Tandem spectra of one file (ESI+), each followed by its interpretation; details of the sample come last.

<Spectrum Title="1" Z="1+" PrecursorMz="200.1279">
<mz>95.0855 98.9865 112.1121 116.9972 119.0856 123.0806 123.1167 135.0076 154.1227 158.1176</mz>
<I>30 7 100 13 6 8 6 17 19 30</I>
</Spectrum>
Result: Ion C10H18NO3+, likely [M+H]+ of C10H17NO3; structure open. Likely class: Carboxylic acids and derivatives. Confidence 0.77. RT 198 s.
Peak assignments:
- m/z 158.1176 C8H16NO2+ loss of C2H2O
- m/z 154.1227 C9H16NO+ loss of CH2O2
- m/z 123.1167 C9H15+ loss of CH3NO3
- m/z 123.0806 C8H11O+ loss of C2H7NO2
- m/z 119.0856 C9H11+ loss of CH7NO3
- m/z 112.1121 C7H14N+ loss of C3H4O3
- m/z 95.0855 C7H11+ loss of C3H7NO3

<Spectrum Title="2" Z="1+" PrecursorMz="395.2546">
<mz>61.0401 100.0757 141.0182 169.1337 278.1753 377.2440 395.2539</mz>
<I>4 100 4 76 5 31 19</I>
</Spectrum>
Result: Ion formula probably C21H35N2O5+. Confidence 0.73. RT 200 s.
Peak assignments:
- m/z 395.2539 precursor
- m/z 377.2440 C21H33N2O4+ loss of H2O
- m/z 278.1753 C16H24NO3+ loss of C5H11NO2
- m/z 169.1337 C9H17N2O+
- m/z 141.0182 C6H5O4+
- m/z 100.0757 C5H10NO+

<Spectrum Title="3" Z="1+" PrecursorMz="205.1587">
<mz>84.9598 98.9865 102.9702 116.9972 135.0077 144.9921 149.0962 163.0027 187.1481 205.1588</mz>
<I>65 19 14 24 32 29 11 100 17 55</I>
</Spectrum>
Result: Ion formula C14H21O+; adduct and structure open. Some main peaks are unassigned, so the spectrum may be mixed. RT 225 s.

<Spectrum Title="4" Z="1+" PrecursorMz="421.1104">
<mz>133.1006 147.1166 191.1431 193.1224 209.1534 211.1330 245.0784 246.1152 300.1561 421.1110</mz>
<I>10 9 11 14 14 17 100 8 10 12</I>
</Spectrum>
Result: Ion formula probably C18H22NaO10+. This ion alone may not settle the call. Confidence 0.70. RT 227 s.
Peak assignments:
- m/z 421.1110 precursor
- m/z 245.0784 C12H14NaO4+ loss of C6H8O6
- m/z 211.1330 C12H19O3+
- m/z 193.1224 C12H17O2+
- m/z 191.1431 C13H19O+
- m/z 147.1166 C11H15+
- m/z 133.1006 C10H13+

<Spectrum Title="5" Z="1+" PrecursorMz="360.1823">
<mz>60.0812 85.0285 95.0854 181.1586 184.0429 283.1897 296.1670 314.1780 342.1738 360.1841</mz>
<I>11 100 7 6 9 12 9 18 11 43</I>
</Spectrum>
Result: Ion formula probably C17H30NO5S+. This ion alone may not settle the call. Confidence 0.77. RT 238 s.
Peak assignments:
- m/z 360.1841 precursor
- m/z 342.1738 C17H28NO4S+ loss of H2O
- m/z 314.1780 C16H28NO3S+ loss of CH2O2
- m/z 296.1670 C16H26NO2S+ loss of CH2O2 + H2O
- m/z 283.1897 C16H27O4+ loss of CH3NOS
- m/z 184.0429 C8H10NO2S+ loss of C9H20O3
- m/z 181.1586 C12H21O+ loss of C5H9NO4S
- m/z 95.0854 C7H11+
- m/z 85.0285 C4H5O2+
- m/z 60.0812 C3H10N+

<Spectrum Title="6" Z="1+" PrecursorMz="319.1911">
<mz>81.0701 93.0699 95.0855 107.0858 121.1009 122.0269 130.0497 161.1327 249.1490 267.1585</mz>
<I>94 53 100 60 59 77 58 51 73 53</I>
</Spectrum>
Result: Fragments with one fitting formula: 161.1327 C12H17+, 121.1009 C9H13+, 107.0858 C8H11+, 95.0855 C7H11+, 93.0699 C7H9+, 81.0701 C6H9+. RT 239 s.

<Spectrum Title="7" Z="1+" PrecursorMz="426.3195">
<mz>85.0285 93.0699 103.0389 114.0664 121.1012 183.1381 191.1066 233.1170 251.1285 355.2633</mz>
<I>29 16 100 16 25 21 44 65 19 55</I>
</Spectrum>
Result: Fragments with one fitting formula: 121.1012 C9H13+, 114.0664 C4H8N3O+, 103.0389 C4H7O3+, 93.0699 C7H9+, 85.0285 C4H5O2+. RT 258 s.

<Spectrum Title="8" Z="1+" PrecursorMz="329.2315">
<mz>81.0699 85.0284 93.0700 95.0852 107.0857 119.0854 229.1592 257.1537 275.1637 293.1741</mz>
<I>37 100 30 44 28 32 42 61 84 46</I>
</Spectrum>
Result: Ion formula probably C18H33O5+. Confidence 0.83. RT 259 s.
Peak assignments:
- m/z 229.1592 C16H21O+ loss of C2H12O4
- m/z 119.0854 C9H11+
- m/z 107.0857 C8H11+
- m/z 95.0852 C7H11+
- m/z 93.0700 C7H9+
- m/z 85.0284 C4H5O2+
- m/z 81.0699 C6H9+

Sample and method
Species: Homo sapiens
Acquired on: Q Exactive
Study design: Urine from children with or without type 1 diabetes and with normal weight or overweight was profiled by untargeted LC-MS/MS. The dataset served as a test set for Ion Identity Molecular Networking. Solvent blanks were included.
Material: urine
Method: C18 RP-UHPLC, positive mode, Q Exactive
Dataset: IIN - Seed Urine Data
